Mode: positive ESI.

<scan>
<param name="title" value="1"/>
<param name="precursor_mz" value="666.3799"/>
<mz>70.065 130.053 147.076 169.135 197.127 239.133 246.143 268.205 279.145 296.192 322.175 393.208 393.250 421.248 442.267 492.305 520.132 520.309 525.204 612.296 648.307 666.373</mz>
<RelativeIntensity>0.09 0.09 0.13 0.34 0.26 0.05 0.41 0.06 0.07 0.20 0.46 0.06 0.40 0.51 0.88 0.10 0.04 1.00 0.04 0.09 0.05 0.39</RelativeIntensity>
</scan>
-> Small ions: 169.135 C9H17N2O+, 147.076 C5H11N2O3+, 70.065 C4H8N+. Formula: undetermined. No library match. tR 784 s.

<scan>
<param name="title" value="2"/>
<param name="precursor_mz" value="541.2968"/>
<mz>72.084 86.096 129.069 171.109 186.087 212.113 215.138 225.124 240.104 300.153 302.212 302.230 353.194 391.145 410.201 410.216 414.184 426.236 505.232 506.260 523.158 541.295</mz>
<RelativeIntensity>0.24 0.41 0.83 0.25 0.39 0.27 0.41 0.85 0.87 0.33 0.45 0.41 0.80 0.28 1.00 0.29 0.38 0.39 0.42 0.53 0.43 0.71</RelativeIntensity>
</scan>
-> Losses from the precursor: H2O + NH3 to 506.260. Small ions: 86.096 C5H12N+. Commonly read as 86.096 (leucine or isoleucine immonium), though other structures fit. Formula: undetermined. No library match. tR 783 s.

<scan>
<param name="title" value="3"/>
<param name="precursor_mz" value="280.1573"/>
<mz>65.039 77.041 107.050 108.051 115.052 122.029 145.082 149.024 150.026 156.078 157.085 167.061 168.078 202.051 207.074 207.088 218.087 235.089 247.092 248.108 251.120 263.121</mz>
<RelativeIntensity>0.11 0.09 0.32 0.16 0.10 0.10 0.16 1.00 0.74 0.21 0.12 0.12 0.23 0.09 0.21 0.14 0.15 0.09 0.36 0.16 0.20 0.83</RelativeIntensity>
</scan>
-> Small ions: 65.039 C5H5+. Formula: undetermined. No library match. tR 785 s.

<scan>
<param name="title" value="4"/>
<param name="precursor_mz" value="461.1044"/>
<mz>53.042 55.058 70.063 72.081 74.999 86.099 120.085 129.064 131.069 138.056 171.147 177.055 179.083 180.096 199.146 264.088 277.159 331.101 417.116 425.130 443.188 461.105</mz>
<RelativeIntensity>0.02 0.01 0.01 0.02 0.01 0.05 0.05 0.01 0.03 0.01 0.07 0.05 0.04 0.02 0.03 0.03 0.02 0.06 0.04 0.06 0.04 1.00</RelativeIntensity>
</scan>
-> Losses from the precursor: HCl to 425.130, CO2 to 417.116. Small ions: 138.056 C7H8NO2+, 72.081 C4H10N+. Formula: undetermined. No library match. tR 782 s.

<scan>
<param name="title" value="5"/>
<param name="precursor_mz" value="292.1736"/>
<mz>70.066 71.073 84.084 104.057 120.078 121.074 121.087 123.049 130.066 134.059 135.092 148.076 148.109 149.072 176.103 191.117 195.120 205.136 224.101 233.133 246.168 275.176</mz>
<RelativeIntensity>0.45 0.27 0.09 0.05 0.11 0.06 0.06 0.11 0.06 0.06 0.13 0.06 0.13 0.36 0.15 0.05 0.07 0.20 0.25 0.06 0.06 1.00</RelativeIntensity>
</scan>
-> Ion formula C16H23N2O3+; adduct and structure open. What was isolated is the M+1 isotope of that ion. tR 782 s.

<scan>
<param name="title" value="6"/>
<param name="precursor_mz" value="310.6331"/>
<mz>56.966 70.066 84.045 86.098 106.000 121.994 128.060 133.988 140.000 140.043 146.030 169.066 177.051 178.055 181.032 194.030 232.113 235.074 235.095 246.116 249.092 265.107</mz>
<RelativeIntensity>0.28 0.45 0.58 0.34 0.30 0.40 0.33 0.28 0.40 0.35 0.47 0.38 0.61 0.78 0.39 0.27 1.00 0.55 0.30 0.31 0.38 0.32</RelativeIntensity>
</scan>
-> Small ions: 86.098 C5H12N+, 84.045 C4H6NO+. Commonly read as 86.098 (leucine or isoleucine immonium), 84.045 (glutamate or glutamine fragment), though other structures fit. Formula: undetermined. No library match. tR 781 s.

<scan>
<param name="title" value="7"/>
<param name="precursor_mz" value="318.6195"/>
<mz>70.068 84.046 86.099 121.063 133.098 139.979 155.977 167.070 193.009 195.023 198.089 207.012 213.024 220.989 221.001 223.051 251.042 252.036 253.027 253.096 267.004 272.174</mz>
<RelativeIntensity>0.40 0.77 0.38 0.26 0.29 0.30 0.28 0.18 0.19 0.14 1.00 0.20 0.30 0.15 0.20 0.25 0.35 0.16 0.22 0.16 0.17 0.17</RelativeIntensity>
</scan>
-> Small ions: 84.046 C4H6NO+. Commonly read as 84.046 (glutamate or glutamine fragment), though other structures fit. Formula: undetermined. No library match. tR 780 s.

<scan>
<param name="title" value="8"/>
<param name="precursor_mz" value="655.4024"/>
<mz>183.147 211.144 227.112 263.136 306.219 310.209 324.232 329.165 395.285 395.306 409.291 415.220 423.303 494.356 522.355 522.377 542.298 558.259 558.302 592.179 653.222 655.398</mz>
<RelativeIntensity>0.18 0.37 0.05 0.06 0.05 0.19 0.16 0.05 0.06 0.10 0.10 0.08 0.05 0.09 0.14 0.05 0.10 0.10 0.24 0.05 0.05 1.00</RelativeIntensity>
<ion>"" "C11H19N2O2+" "C8H19O7+" "C9H19N4O5+" "C17H28N3O2+" "C11H28N5O5+" "" "C22H21N2O+" "C17H39N4O6+" "C26H39N2O+" "" "C18H31N4O7+" "" "C22H48N5O7+" "C28H48N3O6+" "" "C28H40N5O6+" "" "C24H42N6O9+•" "" "" "C31H55N6O9+ (precursor)"</ion>
</scan>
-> Tentative composition C31H55N6O9+. Confidence 0.75. tR 784 s.

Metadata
Source given for the study: vinegar
MS platform: Agilent 5977B,  TripleTOF5600
Material: commercial vinegar
Project: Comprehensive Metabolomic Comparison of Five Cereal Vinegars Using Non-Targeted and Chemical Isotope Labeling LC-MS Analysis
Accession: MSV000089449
